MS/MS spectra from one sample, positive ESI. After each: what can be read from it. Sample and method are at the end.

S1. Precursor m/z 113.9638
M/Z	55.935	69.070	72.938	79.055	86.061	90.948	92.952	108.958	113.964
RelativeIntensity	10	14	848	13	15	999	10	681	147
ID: Reads as iron adduct ion (FeC2H4NO+). It comes off at 276 s.

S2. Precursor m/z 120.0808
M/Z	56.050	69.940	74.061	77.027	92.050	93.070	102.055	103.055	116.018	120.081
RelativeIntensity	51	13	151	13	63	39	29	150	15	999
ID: Composition C8H10N+; not identified further. It comes off at 278 s.
Assigned peaks: 56.050 = C3H6N+ loss of C5H4; 92.050 = C6H6N+ loss of C2H4; 93.070 = C7H9+ loss of HCN; 103.055 = C8H7+ loss of NH3; 120.081 = C8H10N+ (precursor)

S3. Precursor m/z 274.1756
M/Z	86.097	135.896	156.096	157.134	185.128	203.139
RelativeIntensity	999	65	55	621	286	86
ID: Likely formula C12H23N3O4 ([M+H]+, ion C12H24N3O4+). Class: Polypeptides. It comes off at 279 s.
Ranked candidates for C12H23N3O4 [M+H]+: Ile-Ala-Ala, CCC(C)C(N)C(=O)NC(C)C(=O)NC(C)C(=O)O, p=0.13; Leu-Ala-Ala, CC(C)CC(N)C(=O)NC(C)C(=O)NC(C)C(=O)O, p=0.07; Ala-Ile-Ala, CCC(C)C(NC(=O)C(C)N)C(=O)NC(C)C(=O)O, p=0.05; Ala-Leu-Ala, CC(C)CC(NC(=O)C(C)N)C(=O)NC(C)C(=O)O, p=0.03; other, p=0.72
Assigned peaks: 86.097 = C5H12N+; 157.134 = C8H17N2O+; 185.128 = C9H17N2O2+ loss of C3H7NO2; 203.139 = C9H19N2O3+ loss of C3H5NO

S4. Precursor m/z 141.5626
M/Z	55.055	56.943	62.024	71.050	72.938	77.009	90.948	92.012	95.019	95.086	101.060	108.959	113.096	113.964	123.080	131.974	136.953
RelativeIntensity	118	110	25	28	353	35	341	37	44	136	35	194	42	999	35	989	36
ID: Reads as inorganic or metal-containing ion. It comes off at 285 s.

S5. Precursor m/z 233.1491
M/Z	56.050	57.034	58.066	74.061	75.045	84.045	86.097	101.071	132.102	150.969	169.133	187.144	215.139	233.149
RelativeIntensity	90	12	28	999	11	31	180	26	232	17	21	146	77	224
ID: Likely formula C10H20N2O4 ([M+H]+, ion C10H21N2O4+). It comes off at 286 s.
Ranked candidates for C10H20N2O4 [M+H]+: Threonylleucine, CC(C)CC(NC(=O)C(N)C(C)O)C(=O)O, p=0.30; Thr-Ile, CCC(C)C(NC(=O)C(N)C(C)O)C(=O)O, p=0.10; other, p=0.60
Assigned peaks: 56.050 = C3H6N+; 74.061 = C3H8NO+; 86.097 = C5H12N+; 132.102 = C6H14NO2+; 187.144 = C9H19N2O2+ loss of CH2O2; 215.139 = C10H19N2O3+ loss of H2O; 233.149 = C10H21N2O4+ (precursor)

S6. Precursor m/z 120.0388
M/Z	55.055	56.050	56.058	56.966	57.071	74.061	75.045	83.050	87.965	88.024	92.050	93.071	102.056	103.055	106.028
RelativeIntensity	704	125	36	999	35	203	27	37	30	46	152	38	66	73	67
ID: No confident match or formula. It comes off at 288 s.

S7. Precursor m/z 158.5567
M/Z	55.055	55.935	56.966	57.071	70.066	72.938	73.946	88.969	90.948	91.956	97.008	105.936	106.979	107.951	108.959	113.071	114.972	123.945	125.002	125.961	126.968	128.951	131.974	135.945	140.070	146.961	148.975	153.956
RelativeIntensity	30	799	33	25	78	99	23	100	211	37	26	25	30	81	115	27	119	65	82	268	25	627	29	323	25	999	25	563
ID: Reads as inorganic or metal-containing ion. It comes off at 290 s.

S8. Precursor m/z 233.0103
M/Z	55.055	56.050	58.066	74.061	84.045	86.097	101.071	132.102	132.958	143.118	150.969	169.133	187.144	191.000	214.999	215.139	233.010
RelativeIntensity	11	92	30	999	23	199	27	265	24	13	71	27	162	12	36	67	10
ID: Unassigned. It comes off at 290 s.

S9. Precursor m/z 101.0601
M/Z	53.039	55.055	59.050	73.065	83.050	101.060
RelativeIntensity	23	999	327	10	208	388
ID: Neutral losses: H2O to 83.050, C2H2O to 59.050, CH2O2 to 55.055. Fragments with one fitting formula: 83.050 C5H7O+. It comes off at 292 s.

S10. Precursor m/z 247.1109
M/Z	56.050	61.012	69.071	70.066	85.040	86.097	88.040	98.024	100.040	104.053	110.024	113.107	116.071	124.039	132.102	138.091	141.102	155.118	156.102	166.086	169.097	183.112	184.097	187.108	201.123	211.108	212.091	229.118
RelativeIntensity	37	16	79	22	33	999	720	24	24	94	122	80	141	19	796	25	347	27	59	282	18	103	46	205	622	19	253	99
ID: Tentatively Methionylproline, CSCCC(N)C(=O)N1CCCC1C(=O)O or a related isomer (C10H18N2O3S, [M+H]+). Class: Carboxylic acids and derivatives. This scan alone may not settle the call. It comes off at 296 s.
Ranked candidates for C10H18N2O3S [M+H]+: Methionylproline, CSCCC(N)C(=O)N1CCCC1C(=O)O, p=0.63; other, p=0.37
Assigned peaks: 69.071 = C5H9+; 86.097 = C5H12N+; 88.040 = C3H6NO2+; 104.053 = C4H10NS+; 110.024 = C5H4NO2+; 113.107 = C6H13N2+; 116.071 = C5H10NO2+; 132.102 = C6H14NO2+; 141.102 = C7H13N2O+; 156.102 = C8H14NO2+ loss of C2H5NOS; 166.086 = C9H12NO2+ loss of CH7NOS; 183.112 = C9H15N2O2+ loss of CH4OS; 184.097 = C9H14NO3+ loss of CH5NS; 187.108 = C8H15N2O3+ loss of C2H4S; 201.123 = C9H17N2O3+ loss of CH2S

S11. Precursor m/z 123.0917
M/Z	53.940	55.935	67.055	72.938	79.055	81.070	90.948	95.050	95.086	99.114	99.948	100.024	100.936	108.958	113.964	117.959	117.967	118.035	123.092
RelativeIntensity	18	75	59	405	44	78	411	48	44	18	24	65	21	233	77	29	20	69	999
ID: Tentative composition C7H11N2+. The call may need more than this one scan. Much of the strong signal is not assigned to this ion. It comes off at 297 s.

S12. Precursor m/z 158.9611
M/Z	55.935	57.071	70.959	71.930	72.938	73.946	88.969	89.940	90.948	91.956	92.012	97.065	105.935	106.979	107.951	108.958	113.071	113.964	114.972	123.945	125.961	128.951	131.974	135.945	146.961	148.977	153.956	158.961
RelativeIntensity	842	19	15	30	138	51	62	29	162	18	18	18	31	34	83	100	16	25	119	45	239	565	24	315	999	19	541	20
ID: Reads as inorganic or metal-containing ion. It comes off at 300 s.

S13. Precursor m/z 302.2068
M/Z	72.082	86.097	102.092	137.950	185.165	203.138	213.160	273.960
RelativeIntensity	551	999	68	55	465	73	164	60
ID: Tentatively Ile-Val-Ala, CCC(C)C(N)C(=O)NC(C(=O)NC(C)C(=O)O)C(C)C or a related isomer (C14H27N3O4, [M+H]+). Class: Polypeptides. It comes off at 300 s.
Ranked candidates for C14H27N3O4 [M+H]+: Ile-Val-Ala, CCC(C)C(N)C(=O)NC(C(=O)NC(C)C(=O)O)C(C)C, p=0.24; Val-Ile-Ala, CCC(C)C(NC(=O)C(N)C(C)C)C(=O)NC(C)C(=O)O, p=0.04; Leu-Val-Ala, CC(C)CC(N)C(=O)NC(C(=O)NC(C)C(=O)O)C(C)C, p=0.03; other, p=0.69
Assigned peaks: 72.082 = C4H10N+; 86.097 = C5H12N+; 102.092 = C5H12NO+; 185.165 = C10H21N2O+; 213.160 = C11H21N2O2+ loss of C3H7NO2

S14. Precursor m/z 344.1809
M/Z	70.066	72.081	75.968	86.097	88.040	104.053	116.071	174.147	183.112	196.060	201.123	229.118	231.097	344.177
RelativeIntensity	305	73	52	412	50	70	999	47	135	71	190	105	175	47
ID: Tentatively Leu-Asp-Pro, CC(C)CC(N)C(=O)NC(CC(=O)O)C(=O)N1CCCC1C(=O)O or a related isomer (C15H25N3O6, [M+H]+). It comes off at 301 s.
Ranked candidates for C15H25N3O6 [M+H]+: Ile-Asp-Pro, CCC(C)C(N)C(=O)NC(CC(=O)O)C(=O)N1CCCC1C(=O)O, p=0.18; Leu-Asp-Pro, CC(C)CC(N)C(=O)NC(CC(=O)O)C(=O)N1CCCC1C(=O)O, p=0.17; other, p=0.65
Assigned peaks: 70.066 = C4H8N+; 72.081 = C4H10N+; 86.097 = C5H12N+; 88.040 = C3H6NO2+; 116.071 = C5H10NO2+; 183.112 = C9H15N2O2+; 196.060 = C9H10NO4+; 201.123 = C9H17N2O3+; 229.118 = C10H17N2O4+

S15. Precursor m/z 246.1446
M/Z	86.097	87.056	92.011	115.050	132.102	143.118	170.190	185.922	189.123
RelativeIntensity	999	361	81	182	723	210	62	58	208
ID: Tentatively Gly-Gly-Leu, CC(C)CC(NC(=O)CNC(=O)CN)C(=O)O or a related isomer (C10H19N3O4, [M+H]+). Class: Carboxylic acids and derivatives. It comes off at 301 s.
Ranked candidates for C10H19N3O4 [M+H]+: Gly-Gly-Leu, CC(C)CC(NC(=O)CNC(=O)CN)C(=O)O, p=0.62; Gly-Gly-Ile, CCC(C)C(NC(=O)CNC(=O)CN)C(=O)O, p=0.04; other, p=0.34
Assigned peaks: 86.097 = C5H12N+; 87.056 = C3H7N2O+; 115.050 = C4H7N2O2+; 132.102 = C6H14NO2+; 143.118 = C7H15N2O+; 189.123 = C8H17N2O3+ loss of C2H3NO

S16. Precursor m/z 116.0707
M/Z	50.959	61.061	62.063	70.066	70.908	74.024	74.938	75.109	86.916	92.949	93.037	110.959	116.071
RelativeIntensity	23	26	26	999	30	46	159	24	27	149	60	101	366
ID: Best structure, with high confidence: Proline, O=C(O)C1CCCN1 (C5H9NO2, [M+H]+). Class: Carboxylic acids and derivatives. This scan alone may not settle the call. It comes off at 302 s.
Ranked candidates for C5H9NO2 [M+H]+: Proline, O=C(O)C1CCCN1, p=0.90; other, p=0.10
Assigned peaks: 70.066 = C4H8N+ pyrrolinium (proline/pyrrolidine immonium); 74.024 = C2H4NO2+ loss of C3H6; 116.071 = C5H10NO2+ (precursor)

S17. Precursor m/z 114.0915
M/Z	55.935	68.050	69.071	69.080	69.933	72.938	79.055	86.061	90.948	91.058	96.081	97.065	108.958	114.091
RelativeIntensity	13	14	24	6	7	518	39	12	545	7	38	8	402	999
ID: Tentative composition C6H12NO+. Much of the strong signal is not assigned to this ion. It comes off at 306 s.

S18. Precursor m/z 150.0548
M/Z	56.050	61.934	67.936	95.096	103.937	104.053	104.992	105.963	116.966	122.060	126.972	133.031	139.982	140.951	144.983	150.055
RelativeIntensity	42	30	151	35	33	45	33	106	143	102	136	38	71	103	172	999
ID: Neutral losses: CO to 122.060. Fragments with one fitting formula: 122.060 C7H8NO+. It comes off at 308 s.

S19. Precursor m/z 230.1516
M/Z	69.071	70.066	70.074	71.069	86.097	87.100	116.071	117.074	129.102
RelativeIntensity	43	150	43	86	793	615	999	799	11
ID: Fragments with one fitting formula: 116.071 C5H10NO2+, 86.097 C5H12N+. Commonly read as 86.097 (leucine or isoleucine immonium), though other structures fit. It comes off at 313 s.

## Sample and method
MS platform: Q Exactive
Study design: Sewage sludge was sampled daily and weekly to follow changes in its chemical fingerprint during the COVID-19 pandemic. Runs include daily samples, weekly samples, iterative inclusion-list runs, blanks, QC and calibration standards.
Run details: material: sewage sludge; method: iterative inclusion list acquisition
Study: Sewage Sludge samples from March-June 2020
